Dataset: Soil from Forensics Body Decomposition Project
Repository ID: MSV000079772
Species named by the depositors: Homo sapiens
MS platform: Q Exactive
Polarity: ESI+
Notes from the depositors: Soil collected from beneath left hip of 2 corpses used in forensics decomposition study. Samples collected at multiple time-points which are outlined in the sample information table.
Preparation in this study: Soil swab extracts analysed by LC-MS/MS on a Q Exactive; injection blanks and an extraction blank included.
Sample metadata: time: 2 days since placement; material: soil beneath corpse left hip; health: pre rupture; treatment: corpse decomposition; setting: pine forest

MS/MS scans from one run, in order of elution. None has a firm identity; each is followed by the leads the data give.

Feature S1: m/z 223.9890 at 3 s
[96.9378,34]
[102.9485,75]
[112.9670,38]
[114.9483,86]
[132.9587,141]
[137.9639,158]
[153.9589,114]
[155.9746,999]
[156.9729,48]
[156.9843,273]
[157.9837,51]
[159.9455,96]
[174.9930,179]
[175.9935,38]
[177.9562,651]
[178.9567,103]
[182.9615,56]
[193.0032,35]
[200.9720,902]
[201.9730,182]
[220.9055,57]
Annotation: Likely inorganic or metal-containing ion.

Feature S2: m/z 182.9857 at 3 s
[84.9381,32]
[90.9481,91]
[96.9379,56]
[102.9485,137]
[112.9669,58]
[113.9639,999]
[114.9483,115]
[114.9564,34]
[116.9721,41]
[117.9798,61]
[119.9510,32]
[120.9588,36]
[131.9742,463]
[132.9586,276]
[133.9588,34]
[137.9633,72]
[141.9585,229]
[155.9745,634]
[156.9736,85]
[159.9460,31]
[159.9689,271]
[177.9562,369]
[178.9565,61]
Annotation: Likely inorganic or metal-containing ion.

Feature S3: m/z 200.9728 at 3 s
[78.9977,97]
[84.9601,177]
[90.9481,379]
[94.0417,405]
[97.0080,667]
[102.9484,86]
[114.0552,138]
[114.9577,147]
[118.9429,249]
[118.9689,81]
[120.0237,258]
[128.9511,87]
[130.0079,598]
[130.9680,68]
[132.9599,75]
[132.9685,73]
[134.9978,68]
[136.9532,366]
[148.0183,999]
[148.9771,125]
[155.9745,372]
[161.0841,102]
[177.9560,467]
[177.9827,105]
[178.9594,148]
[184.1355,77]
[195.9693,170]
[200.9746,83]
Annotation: Likely inorganic or metal-containing ion. A better scan would help confirm this.
